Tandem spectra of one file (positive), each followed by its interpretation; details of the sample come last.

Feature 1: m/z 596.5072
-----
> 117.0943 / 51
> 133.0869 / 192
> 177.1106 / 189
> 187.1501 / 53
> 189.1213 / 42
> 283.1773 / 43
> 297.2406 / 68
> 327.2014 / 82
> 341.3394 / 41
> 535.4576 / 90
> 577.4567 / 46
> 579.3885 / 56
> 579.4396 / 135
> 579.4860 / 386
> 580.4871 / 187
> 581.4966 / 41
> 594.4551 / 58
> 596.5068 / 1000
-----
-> Precursor loses NH3 to 579.4860. Tentative composition C32H70NO8+. The call may need more than this one scan. tR 510 s.
Possible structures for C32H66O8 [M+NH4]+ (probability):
CCCCCCCCCCCCCCCCCCOCCOCCOCCOCCOCCOCCOCCO 28%
none of these 72%

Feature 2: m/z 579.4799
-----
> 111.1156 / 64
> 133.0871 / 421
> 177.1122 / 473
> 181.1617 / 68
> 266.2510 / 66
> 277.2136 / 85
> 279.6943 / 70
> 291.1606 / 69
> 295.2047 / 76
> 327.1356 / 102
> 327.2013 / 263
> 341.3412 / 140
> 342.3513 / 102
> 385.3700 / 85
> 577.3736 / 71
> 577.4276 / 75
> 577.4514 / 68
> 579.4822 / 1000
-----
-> Fragments: 341.3412 C22H45O2+, 327.2013 C14H31O8+, 277.2136 C18H29O2+. Tentative composition C32H67O8+. tR 510 s.

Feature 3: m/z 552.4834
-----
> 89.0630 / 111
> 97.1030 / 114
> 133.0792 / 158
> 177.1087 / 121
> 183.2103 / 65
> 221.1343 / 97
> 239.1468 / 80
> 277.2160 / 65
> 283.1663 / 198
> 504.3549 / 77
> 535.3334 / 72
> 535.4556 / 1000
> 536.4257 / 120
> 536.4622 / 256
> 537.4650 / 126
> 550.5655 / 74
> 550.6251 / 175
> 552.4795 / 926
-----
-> Precursor loses NH3 to 535.4556. Tentative composition C30H66NO7+. This ion alone may not settle the call. tR 511 s.

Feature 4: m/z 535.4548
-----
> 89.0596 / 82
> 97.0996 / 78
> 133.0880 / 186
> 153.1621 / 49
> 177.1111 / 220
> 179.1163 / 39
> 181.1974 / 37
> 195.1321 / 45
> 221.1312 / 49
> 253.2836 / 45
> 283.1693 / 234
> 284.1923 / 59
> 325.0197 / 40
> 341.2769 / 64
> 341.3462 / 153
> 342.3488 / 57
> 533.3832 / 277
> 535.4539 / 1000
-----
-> Tentative composition C30H63O7+. This scan alone may not settle the call. tR 511 s.

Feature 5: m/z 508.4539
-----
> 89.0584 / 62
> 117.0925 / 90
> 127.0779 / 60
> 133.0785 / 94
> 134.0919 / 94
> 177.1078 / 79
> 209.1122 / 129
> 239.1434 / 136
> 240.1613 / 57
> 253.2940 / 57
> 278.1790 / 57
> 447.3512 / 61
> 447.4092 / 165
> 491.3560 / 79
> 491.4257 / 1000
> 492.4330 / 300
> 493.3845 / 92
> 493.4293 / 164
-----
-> Precursor loses NH3 to 491.4257. Tentative composition C28H62NO6+. This ion alone may not settle the call. tR 513 s.

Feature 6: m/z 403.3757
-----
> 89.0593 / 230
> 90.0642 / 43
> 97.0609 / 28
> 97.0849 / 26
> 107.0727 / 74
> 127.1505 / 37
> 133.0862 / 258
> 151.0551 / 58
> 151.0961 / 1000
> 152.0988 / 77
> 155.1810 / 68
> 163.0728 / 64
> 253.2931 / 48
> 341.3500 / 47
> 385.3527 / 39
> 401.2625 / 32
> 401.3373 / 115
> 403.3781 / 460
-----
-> Tentatively 2-[2-(2-octadecoxyethoxy)ethoxy]ethanol, CCCCCCCCCCCCCCCCCCOCCOCCOCCO or a related isomer (C24H50O4, [M+H]+). This scan alone may not settle the call. tR 514 s.
Possible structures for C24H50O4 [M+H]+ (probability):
2-[2-(2-octadecoxyethoxy)ethoxy]ethanol, CCCCCCCCCCCCCCCCCCOCCOCCOCCO 52%
none of these 48%

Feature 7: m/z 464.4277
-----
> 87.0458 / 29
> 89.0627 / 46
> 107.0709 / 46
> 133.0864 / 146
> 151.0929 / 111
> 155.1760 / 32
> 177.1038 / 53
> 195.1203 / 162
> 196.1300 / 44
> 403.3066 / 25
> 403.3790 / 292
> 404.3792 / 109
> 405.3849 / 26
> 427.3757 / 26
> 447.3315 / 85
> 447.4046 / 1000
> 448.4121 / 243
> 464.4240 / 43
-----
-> Precursor loses NH3 to 447.4046. Tentative composition C26H58NO5+. This ion alone may not settle the call. tR 514 s.

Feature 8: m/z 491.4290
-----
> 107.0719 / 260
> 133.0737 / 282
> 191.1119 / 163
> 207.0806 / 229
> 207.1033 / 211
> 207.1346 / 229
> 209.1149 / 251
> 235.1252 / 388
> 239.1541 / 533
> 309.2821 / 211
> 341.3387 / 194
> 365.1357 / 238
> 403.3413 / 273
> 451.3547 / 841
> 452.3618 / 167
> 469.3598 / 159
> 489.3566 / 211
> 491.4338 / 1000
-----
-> Ion formula C28H59O6+; adduct and structure open. This scan alone may not settle the call. Some main peaks are unassigned, so the spectrum may be mixed. tR 514 s.

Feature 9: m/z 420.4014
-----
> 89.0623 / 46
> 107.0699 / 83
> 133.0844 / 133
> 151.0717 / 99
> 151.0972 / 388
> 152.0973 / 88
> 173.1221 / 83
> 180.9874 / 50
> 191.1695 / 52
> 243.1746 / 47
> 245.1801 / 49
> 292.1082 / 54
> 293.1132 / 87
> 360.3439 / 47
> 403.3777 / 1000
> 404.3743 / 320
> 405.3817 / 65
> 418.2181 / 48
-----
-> Precursor loses NH3 to 403.3777. Main product ions: 404.3743 C23H50NO4+, 403.3777 C24H51O4+, 151.0972 C6H15O4+. Tentative composition C24H54NO4+. tR 515 s.

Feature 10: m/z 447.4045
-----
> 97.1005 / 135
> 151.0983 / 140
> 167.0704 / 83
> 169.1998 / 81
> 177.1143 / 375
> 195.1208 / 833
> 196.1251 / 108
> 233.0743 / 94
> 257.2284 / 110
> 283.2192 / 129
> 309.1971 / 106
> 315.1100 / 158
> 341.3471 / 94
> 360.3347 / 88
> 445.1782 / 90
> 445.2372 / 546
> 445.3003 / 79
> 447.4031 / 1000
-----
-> Main product ions: 195.1208 C8H19O5+, 151.0983 C6H15O4+, 97.1005 C7H13+. Ion C26H55O5+, likely [M+H]+ of C26H54O5; structure open. tR 516 s.

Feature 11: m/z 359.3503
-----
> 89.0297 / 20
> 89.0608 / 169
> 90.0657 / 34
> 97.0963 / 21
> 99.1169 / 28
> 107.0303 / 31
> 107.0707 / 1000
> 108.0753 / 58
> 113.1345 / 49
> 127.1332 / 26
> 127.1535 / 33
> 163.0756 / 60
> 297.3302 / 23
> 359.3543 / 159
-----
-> Ion C22H47O3+, likely [M+H]+ of C22H46O3; structure open. This scan alone may not settle the call. tR 516 s.
Possible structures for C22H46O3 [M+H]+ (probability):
2-(2-octadecoxyethoxy)ethanol, CCCCCCCCCCCCCCCCCCOCCOCCO 37%
2-[2-(16-methylheptadecoxy)ethoxy]ethanol, CC(C)CCCCCCCCCCCCCCCOCCOCCO 5%
none of these 58%

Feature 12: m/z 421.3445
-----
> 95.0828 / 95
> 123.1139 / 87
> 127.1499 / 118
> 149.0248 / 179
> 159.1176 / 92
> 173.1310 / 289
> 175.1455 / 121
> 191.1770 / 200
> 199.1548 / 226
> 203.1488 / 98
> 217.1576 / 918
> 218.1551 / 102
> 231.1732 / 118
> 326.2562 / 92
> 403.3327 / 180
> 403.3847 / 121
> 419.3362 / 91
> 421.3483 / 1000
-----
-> Precursor loses H2O to 403.3327. Tentative composition C30H45O+. tR 519 s.

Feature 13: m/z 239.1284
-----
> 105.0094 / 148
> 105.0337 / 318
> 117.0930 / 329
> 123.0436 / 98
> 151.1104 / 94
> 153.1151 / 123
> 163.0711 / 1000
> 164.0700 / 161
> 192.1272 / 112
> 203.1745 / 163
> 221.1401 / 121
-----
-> Ion formula C13H19O4+; adduct and structure open. This scan alone may not settle the call. Some main peaks are unassigned, so the spectrum may be mixed. tR 520 s.

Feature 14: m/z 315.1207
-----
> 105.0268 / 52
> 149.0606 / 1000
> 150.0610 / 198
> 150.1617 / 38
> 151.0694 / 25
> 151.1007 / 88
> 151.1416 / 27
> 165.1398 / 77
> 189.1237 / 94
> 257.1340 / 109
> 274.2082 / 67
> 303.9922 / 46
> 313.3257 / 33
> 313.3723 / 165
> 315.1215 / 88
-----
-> [M+H]+ of C18H18O5, probably Diethylene glycol dibenzoate, O=C(OCCOCCOC(=O)c1ccccc1)c1ccccc1. This scan alone may not settle the call. tR 520 s.
Possible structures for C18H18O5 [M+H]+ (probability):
Diethylene glycol dibenzoate, O=C(OCCOCCOC(=O)c1ccccc1)c1ccccc1 83%
none of these 17%

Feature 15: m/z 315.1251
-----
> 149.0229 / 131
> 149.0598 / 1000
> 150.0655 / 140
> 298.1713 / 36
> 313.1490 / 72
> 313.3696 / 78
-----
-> Peaks explained: 149.0598 C9H9O2+, 149.0229 C8H5O3+. [M+H]+ of C18H18O5, probably Diethylene glycol dibenzoate, O=C(OCCOCCOC(=O)c1ccccc1)c1ccccc1. tR 521 s.
Possible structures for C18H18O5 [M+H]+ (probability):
Diethylene glycol dibenzoate, O=C(OCCOCCOC(=O)c1ccccc1)c1ccccc1 84%
none of these 16%

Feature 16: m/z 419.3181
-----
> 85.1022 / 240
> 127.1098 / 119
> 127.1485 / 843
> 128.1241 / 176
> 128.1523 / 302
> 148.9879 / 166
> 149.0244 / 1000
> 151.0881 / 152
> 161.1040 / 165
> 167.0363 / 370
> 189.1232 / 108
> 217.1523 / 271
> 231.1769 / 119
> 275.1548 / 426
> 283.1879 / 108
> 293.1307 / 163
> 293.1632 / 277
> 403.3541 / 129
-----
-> Ion formula C26H43O4+; adduct and structure open. This scan alone may not settle the call. Some main peaks are unassigned, so the spectrum may be mixed. tR 523 s.

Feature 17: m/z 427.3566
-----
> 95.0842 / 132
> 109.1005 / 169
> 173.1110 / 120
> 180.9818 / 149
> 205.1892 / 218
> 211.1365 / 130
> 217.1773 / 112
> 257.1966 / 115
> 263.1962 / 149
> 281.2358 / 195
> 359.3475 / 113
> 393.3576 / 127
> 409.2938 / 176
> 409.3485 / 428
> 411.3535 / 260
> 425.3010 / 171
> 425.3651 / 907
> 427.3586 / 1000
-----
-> Precursor loses H2O to 409.3485. Fragment formulas: 409.3485 C29H45O+, 109.1005 C8H13+, 95.0842 C7H11+. Tentative composition C29H47O2+. Some main peaks are unassigned, so the spectrum may be mixed. tR 524 s.

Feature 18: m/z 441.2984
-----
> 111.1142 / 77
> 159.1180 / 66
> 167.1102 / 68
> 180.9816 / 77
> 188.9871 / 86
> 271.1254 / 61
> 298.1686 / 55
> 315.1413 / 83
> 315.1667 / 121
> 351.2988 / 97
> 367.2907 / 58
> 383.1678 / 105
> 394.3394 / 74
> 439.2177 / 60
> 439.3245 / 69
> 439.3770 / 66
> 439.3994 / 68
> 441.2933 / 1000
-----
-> Ion formula C26H42NaO4+; adduct and structure open. This ion alone may not settle the call. tR 524 s.

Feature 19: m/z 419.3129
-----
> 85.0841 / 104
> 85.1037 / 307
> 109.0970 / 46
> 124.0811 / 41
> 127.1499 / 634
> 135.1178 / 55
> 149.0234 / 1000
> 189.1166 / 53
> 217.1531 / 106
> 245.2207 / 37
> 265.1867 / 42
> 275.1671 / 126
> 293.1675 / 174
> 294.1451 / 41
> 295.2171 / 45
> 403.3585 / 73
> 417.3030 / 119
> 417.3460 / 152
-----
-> Fragments: 275.1671 C17H23O3+, 149.0234 C8H5O3+, 135.1178 C10H15+, 127.1499 C9H19+. Ion C26H43O4+, likely [M+H]+ of C26H42O4; structure open. Likely class: Benzene and substituted derivatives. tR 525 s.
Possible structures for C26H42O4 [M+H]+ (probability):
Diisononyl phthalate, CC(C)CCCCCCOC(=O)c1ccccc1C(=O)OCCCCCCC(C)C 9%
Bis(3,5,5-trimethylhexyl) phthalate, CC(CCOC(=O)c1ccccc1C(=O)OCCC(C)CC(C)(C)C)CC(C)(C)C 8%
none of these 83%

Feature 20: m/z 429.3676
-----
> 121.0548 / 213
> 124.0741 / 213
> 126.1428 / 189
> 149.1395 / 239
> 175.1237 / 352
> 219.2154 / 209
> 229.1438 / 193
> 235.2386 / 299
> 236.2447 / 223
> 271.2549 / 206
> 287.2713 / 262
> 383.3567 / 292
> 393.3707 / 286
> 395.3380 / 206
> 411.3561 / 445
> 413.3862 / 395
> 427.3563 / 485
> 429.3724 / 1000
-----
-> Precursor loses H2O to 411.3561. Tentative composition C29H49O2+. This scan alone may not settle the call. Some main peaks are unassigned, so the spectrum may be mixed. tR 525 s.

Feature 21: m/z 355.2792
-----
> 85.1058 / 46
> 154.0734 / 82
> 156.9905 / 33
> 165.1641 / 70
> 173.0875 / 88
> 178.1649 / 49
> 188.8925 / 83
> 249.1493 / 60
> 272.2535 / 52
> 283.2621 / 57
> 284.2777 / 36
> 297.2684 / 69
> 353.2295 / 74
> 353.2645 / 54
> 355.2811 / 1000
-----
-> Tentative composition C21H39O4+. This scan alone may not settle the call. tR 527 s.

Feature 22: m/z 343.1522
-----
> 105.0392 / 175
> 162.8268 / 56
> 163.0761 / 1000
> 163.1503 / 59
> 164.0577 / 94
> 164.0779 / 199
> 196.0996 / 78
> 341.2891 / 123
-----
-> [M+H]+ of C20H22O5, probably Di(propylene glycol) dibenzoate, CC(COCC(C)OC(=O)c1ccccc1)OC(=O)c1ccccc1. tR 528 s.
Possible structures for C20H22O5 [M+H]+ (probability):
Di(propylene glycol) dibenzoate, CC(COCC(C)OC(=O)c1ccccc1)OC(=O)c1ccccc1 71%
none of these 29%

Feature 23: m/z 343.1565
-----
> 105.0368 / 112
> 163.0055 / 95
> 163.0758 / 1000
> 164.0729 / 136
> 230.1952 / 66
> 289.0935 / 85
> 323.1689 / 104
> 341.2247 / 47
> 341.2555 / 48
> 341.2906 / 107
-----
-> Tentatively Di(propylene glycol) dibenzoate, CC(COCC(C)OC(=O)c1ccccc1)OC(=O)c1ccccc1 or a related isomer (C20H22O5, [M+H]+). This scan alone may not settle the call. tR 529 s.
Possible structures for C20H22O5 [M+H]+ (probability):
Di(propylene glycol) dibenzoate, CC(COCC(C)OC(=O)c1ccccc1)OC(=O)c1ccccc1 50%
2-(2-benzoyloxypropoxy)propyl benzoate, CC(COC(=O)c1ccccc1)OCC(C)OC(=O)c1ccccc1 9%
3-(3-benzoyloxypropoxy)propyl benzoate, O=C(OCCCOCCCOC(=O)c1ccccc1)c1ccccc1 8%
2-(1-benzoyloxypropan-2-yloxy)propyl benzoate, CC(COC(=O)c1ccccc1)OC(C)COC(=O)c1ccccc1 7%
none of these 26%

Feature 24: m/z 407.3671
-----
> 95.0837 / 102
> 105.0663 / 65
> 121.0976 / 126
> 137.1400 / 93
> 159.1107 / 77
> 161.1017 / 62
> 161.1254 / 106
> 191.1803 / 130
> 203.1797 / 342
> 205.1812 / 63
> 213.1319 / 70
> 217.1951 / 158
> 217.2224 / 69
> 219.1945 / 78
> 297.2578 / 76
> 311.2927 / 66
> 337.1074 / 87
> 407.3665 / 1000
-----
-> Tentative composition C30H47+. This scan alone may not settle the call. tR 536 s.

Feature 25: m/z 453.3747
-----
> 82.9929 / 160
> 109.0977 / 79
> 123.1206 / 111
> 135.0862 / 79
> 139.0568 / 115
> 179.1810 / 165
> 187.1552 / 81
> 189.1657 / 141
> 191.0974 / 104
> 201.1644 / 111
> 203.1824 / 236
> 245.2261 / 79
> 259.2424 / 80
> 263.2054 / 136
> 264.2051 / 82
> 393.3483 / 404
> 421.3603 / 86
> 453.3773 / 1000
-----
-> Tentative composition C31H49O2+. This scan alone may not settle the call. tR 537 s.

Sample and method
Organism: Homo sapiens
Instrument: maXis
Run details: clinical group: deceased; method: reverse phase C18, positive ESI, maXis II; treatment: decomposition of donor body outdoors; material: skin swab; extract: 80% methanol
Study: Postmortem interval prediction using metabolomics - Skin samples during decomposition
